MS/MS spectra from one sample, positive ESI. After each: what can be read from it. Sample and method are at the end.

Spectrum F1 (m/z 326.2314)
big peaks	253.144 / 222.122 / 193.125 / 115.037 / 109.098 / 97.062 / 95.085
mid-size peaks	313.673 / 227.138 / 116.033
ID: Tentative composition C18H32NO4+. Some main peaks are unassigned, so the spectrum may be mixed. Elutes at 593 s.

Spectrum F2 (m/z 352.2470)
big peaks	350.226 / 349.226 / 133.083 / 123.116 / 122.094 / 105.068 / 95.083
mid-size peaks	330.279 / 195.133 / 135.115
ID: Tentative composition C20H34NO4+. Elutes at 611 s.

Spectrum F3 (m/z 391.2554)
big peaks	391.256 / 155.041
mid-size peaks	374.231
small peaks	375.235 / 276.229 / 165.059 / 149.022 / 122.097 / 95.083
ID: Tentative composition C20H36N2NaO4+. Estimated probability 0.66. Elutes at 611 s.
Peaks:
- m/z 391.256 C20H36N2NaO4+ (precursor)
- m/z 374.231 C20H33NNaO4+ (loss of NH3)
- m/z 155.041 C4H8N2NaO3+
- m/z 149.022 C8H5O3+
- m/z 122.097 C8H12N+

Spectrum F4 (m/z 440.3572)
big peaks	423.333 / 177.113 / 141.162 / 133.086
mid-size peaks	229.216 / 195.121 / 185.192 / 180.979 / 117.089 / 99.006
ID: Tentative composition C22H50NO7+. Elutes at 616 s.

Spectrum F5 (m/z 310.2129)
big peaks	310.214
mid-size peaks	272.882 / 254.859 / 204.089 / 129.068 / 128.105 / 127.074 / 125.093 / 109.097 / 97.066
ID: Ion formula C19H29NNaO+; adduct and structure open. This ion alone may not settle the call. Elutes at 636 s.

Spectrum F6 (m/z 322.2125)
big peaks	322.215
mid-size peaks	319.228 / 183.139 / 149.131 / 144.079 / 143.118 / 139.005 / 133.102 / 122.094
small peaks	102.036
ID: Tentative composition C20H29NNaO+. This ion alone may not settle the call. Elutes at 658 s.

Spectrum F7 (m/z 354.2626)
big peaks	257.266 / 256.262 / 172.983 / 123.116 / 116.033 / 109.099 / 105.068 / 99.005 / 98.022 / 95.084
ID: Tentative composition C20H36NO4+. Estimated probability 0.80. Elutes at 661 s.
Peaks:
- m/z 256.262 C16H34NO+ (loss of C4H2O3)
- m/z 123.116 C9H15+
- m/z 109.099 C8H13+
- m/z 105.068 C8H9+
- m/z 99.005 C4H3O3+
- m/z 95.084 C7H11+

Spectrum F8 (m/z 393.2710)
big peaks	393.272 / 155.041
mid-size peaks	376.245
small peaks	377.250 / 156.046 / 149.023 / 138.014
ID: Likely 4-amino-2-(hexadecanoylamino)-4-oxobutanoic acid, CCCCCCCCCCCCCCCC(=O)NC(CC(N)=O)C(=O)O or a close isomer (C20H38N2O4, [M+Na]+). Class: Carboxylic acids and derivatives. Estimated probability 0.83. Elutes at 662 s.
Chance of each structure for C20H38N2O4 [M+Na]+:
- 4-amino-2-(hexadecanoylamino)-4-oxobutanoic acid, CCCCCCCCCCCCCCCC(=O)NC(CC(N)=O)C(=O)O (0.83)
- other (0.17)
Peaks:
- m/z 393.272 C20H38N2NaO4+ (precursor)
- m/z 376.245 C20H35NNaO4+ (loss of NH3)
- m/z 155.041 C4H8N2NaO3+
- m/z 149.023 C8H5O3+
- m/z 138.014 C4H5NNaO3+

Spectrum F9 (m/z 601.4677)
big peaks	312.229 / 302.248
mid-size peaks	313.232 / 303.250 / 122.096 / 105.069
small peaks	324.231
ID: Likely formula C19H31NO ([2M+Na]+, ion C38H62N2NaO2+). This ion alone may not settle the call. Estimated probability 0.85. Elutes at 662 s.
Peaks:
- m/z 324.231 C22H30NO+
- m/z 302.248 C20H32NO+
- m/z 122.096 C8H12N+
- m/z 105.069 C8H9+

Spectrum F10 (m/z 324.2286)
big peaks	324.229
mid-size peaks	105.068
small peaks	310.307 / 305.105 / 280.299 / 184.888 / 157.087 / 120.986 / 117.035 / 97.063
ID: Ion formula C20H31NNaO+; adduct and structure open. This ion alone may not settle the call. Elutes at 665 s.

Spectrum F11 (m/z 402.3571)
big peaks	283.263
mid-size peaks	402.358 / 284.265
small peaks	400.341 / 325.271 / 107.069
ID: Tentatively 2-hexadecanoyloxyethyl-bis(2-hydroxyethyl)-methylazanium, CCCCCCCCCCCCCCCC(=O)OCC[N+](C)(CCO)CCO or a related isomer (C23H48NO4, [M]+). Estimated probability 0.66. Elutes at 672 s.
Chance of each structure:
- 2-hexadecanoyloxyethyl-bis(2-hydroxyethyl)-methylazanium, CCCCCCCCCCCCCCCC(=O)OCC[N+](C)(CCO)CCO as [M]+ (0.66)
- 2-[2-[2-(methylamino)ethoxy]ethoxy]ethyl hexadecanoate, CCCCCCCCCCCCCCCC(=O)OCCOCCOCCNC as [M+H]+ (0.05)
- other (0.29)
Peaks:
- m/z 402.358 C23H48NO4+ (precursor)
- m/z 325.271 C20H37O3+ (loss of C3H11NO)
- m/z 283.263 C18H35O2+ (loss of C5H13NO2)
- m/z 107.069 C4H11O3+

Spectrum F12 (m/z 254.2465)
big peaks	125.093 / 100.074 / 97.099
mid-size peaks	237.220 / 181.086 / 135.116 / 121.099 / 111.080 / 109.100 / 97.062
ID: Tentative composition C16H32NO+. Estimated probability 0.77. Elutes at 674 s.
Peaks:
- m/z 237.220 C16H29O+ (loss of NH3)
- m/z 135.116 C10H15+ (loss of C6H17NO)
- m/z 125.093 C8H13O+ (loss of C8H19N)
- m/z 121.099 C9H13+ (loss of C7H19NO)
- m/z 111.080 C7H11O+ (loss of C9H21N)
- m/z 109.100 C8H13+ (loss of C8H19NO)
- m/z 100.074 C5H10NO+ (loss of C11H22)
- m/z 97.099 C7H13+ (loss of C9H19NO)

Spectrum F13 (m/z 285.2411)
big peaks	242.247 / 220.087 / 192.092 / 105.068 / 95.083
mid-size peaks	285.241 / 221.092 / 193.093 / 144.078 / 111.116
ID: Tentative composition C17H33O3+. A better scan would help confirm this. Elutes at 683 s.

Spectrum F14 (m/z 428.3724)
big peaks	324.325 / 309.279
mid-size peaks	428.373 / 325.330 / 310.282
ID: Likely formula C25H50NO4 ([M]+, ion C25H50NO4+). A better scan would help confirm this. Estimated probability 0.80. Elutes at 686 s.
Chance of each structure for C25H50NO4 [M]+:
- CCCCCCCCC=CCCCCCCCC(=O)OCC[N+](C)(CCO)CCO (0.47)
- other (0.53)
Peaks:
- m/z 428.373 C25H50NO4+ (precursor)
- m/z 324.325 C21H42NO+ (loss of C4H8O3)
- m/z 309.279 C20H37O2+ (loss of C5H13NO2)

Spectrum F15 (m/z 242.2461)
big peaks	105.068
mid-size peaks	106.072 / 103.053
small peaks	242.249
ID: Candidate ion formulas, none certain: C15H32NO+, score 0.66. If right, neutral C15H31NO, [M+H]+. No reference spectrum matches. Elutes at 686 s.

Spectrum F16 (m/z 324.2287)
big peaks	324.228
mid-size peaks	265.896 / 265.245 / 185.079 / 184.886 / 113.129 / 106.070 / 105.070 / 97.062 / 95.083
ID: Ion formula C20H31NNaO+; adduct and structure open. This ion alone may not settle the call. Elutes at 689 s.

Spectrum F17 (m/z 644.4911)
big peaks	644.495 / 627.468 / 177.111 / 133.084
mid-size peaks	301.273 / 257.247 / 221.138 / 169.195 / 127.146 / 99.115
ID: Tentatively CCCCCCCCCCCCOCCOCCOCCOCCOCCOCCOCCOCCOCCOCCO or a related isomer (C32H66O11, [M+NH4]+). Class: Organooxygen compounds. Estimated probability 0.51. Elutes at 689 s.
Chance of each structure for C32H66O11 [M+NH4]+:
- CCCCCCCCCCCCOCCOCCOCCOCCOCCOCCOCCOCCOCCOCCO (0.51)
- other (0.49)
Peaks:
- m/z 644.495 C32H70NO11+ (precursor)
- m/z 627.468 C32H67O11+ (loss of NH3)
- m/z 257.247 C16H33O2+
- m/z 221.138 C10H21O5+
- m/z 177.111 C8H17O4+
- m/z 169.195 C12H25+
- m/z 133.084 C6H13O3+
- m/z 127.146 C9H19+
- m/z 99.115 C7H15+

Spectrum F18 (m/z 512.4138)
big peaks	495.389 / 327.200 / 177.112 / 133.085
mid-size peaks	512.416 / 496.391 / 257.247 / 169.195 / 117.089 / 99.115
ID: Tentative composition C26H58NO8+. Class: Organooxygen compounds. Estimated probability 0.89. Elutes at 693 s.
Peaks:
- m/z 512.416 C26H58NO8+ (precursor)
- m/z 495.389 C26H55O8+ (loss of NH3)
- m/z 327.200 C14H31O8+ (loss of C12H27N)
- m/z 257.247 C16H33O2+
- m/z 169.195 C12H25+
- m/z 133.085 C6H13O3+
- m/z 117.089 C6H13O2+
- m/z 99.115 C7H15+

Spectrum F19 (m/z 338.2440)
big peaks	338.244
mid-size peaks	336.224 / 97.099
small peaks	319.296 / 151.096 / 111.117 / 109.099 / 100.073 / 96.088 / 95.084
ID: Ion formula C21H33NNaO+; adduct and structure open. This ion alone may not settle the call. Elutes at 694 s.

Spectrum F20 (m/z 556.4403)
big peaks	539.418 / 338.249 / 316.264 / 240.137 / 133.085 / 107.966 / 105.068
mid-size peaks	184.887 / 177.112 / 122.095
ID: Tentative composition C28H62NO9+. Elutes at 695 s.

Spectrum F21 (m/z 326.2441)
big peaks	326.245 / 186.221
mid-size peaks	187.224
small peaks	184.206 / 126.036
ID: Likely Phenylethylamide 303.3, CCCCCCCCCCCC(=O)NCCc1ccccc1 or a close isomer (C20H33NO, [M+Na]+). This ion alone may not settle the call. Estimated probability 0.73. Elutes at 703 s.
Peaks:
- m/z 326.245 C20H33NNaO+ (precursor)
- m/z 186.221 C12H28N+ (loss of C8H5NaO)

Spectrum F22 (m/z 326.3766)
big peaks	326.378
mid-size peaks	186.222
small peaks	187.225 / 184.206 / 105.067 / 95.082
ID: Likely Didecyl-dimethylammonium, CCCCCCCCCC[N+](C)(C)CCCCCCCCCC or a close isomer (C22H48N, [M]+). Class: Organonitrogen compounds. Estimated probability 0.84. Elutes at 706 s.
Chance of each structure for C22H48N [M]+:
- Didecyl-dimethylammonium, CCCCCCCCCC[N+](C)(C)CCCCCCCCCC (0.48)
- decyl-dimethyl-(8-methylnonyl)azanium, CCCCCCCCCC[N+](C)(C)CCCCCCCC(C)C (0.04)
- other (0.48)
Peaks:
- m/z 326.378 C22H48N+ (precursor)
- m/z 186.222 C12H28N+ (loss of C10H20)

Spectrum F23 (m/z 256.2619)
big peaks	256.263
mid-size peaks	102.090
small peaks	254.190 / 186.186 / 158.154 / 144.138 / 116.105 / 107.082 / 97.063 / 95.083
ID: Likely formula C16H33NO ([M+H]+, ion C16H34NO+). Estimated probability 0.97. Elutes at 730 s.
Chance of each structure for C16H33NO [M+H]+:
- Palmitamide, CCCCCCCCCCCCCCCC(N)=O (0.10)
- N,N-dimethyltetradecanamide, CCCCCCCCCCCCCC(=O)N(C)C (0.05)
- N-methylpentadecanamide, CCCCCCCCCCCCCCC(=O)NC (0.04)
- other (0.81)
Peaks:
- m/z 256.263 C16H34NO+ (precursor)
- m/z 144.138 C8H18NO+ (loss of C8H16)
- m/z 116.105 C6H14NO+ (loss of C10H20)
- m/z 102.090 C5H12NO+ (loss of C11H22)
- m/z 97.063 C6H9O+ (loss of C10H25N)
- m/z 95.083 C7H11+ (loss of C9H23NO)

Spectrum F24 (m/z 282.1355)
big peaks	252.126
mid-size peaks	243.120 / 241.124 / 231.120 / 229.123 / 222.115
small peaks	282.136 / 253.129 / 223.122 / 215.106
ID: Mass differences fit CH2O to 252.126, C2H4O2 to 222.115. Candidate ion formulas, none certain: C14H21ClN3O+, score 0.38. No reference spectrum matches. Elutes at 736 s.

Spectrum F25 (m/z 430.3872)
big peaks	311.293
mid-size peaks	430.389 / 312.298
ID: Tentatively bis(2-hydroxyethyl)-methyl-(2-octadecanoyloxyethyl)azanium, CCCCCCCCCCCCCCCCCC(=O)OCC[N+](C)(CCO)CCO or a related isomer (C25H52NO4, [M]+). Estimated probability 0.62. Elutes at 737 s.
Chance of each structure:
- bis(2-hydroxyethyl)-methyl-(2-octadecanoyloxyethyl)azanium, CCCCCCCCCCCCCCCCCC(=O)OCC[N+](C)(CCO)CCO as [M]+ (0.62)
- 2-(2-prop-2-enoxyethoxy)ethyl octadecanoate, C=CCOCCOCCOC(=O)CCCCCCCCCCCCCCCCC as [M+NH4]+ (0.04)
- 2-[2-[2-(methylamino)ethoxy]ethoxy]ethyl octadecanoate, CCCCCCCCCCCCCCCCCC(=O)OCCOCCOCCNC as [M+H]+ (0.03)
- other (0.31)
Peaks:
- m/z 430.389 C25H52NO4+ (precursor)
- m/z 311.293 C20H39O2+ (loss of C5H13NO2)

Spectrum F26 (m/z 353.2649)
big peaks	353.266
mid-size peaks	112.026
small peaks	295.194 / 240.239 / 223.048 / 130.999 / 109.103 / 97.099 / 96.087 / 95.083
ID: Tentative composition C19H38NaO4+. This ion alone may not settle the call. Elutes at 744 s.

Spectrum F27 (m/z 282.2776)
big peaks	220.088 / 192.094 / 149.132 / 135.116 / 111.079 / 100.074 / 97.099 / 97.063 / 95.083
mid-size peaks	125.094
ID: Tentative composition C18H36NO+. Estimated probability 0.75. Elutes at 747 s.
Peaks:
- m/z 149.132 C11H17+ (loss of C7H19NO)
- m/z 135.116 C10H15+ (loss of C8H21NO)
- m/z 125.094 C8H13O+ (loss of C10H23N)
- m/z 111.079 C7H11O+ (loss of C11H25N)
- m/z 100.074 C5H10NO+ (loss of C13H26)
- m/z 97.099 C7H13+ (loss of C11H23NO)
- m/z 97.063 C6H9O+ (loss of C12H27N)
- m/z 95.083 C7H11+ (loss of C11H25NO)

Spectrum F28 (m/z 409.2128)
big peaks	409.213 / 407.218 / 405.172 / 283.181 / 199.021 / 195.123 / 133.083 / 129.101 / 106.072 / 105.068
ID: No formula scored well. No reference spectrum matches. Elutes at 750 s.

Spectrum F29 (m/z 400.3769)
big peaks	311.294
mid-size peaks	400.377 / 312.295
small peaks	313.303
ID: Tentative composition C24H50NO3+. A better scan would help confirm this. Estimated probability 0.83. Elutes at 752 s.
Chance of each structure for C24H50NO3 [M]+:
- 2-hydroxyethyl-dimethyl-(2-octadecanoyloxyethyl)azanium, CCCCCCCCCCCCCCCCCC(=O)OCC[N+](C)(C)CCO (0.33)
- other (0.67)
Peaks:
- m/z 400.377 C24H50NO3+ (precursor)
- m/z 311.294 C20H39O2+ (loss of C4H11NO)

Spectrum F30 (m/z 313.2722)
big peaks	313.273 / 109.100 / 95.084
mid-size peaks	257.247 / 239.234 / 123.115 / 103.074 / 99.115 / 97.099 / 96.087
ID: Probably MG 16:0, C19H38O4, as [M+H-H2O]+. Estimated probability 0.72. Elutes at 753 s.
Peaks:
- m/z 313.273 C19H37O3+ (precursor)
- m/z 257.247 C16H33O2+ (loss of C3H4O)
- m/z 239.234 C16H31O+ (loss of C3H6O2)
- m/z 123.115 C9H15+ (loss of C10H22O3)
- m/z 109.100 C8H13+
- m/z 103.074 C5H11O2+
- m/z 99.115 C7H15+
- m/z 97.099 C7H13+
- m/z 95.084 C7H11+

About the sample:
Source: Xenorhabdus
Instrument: impact
Preparation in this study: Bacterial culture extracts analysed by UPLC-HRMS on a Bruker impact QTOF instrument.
Dataset: Xenorhabdus Photorhabdus GoetheUni
Accession: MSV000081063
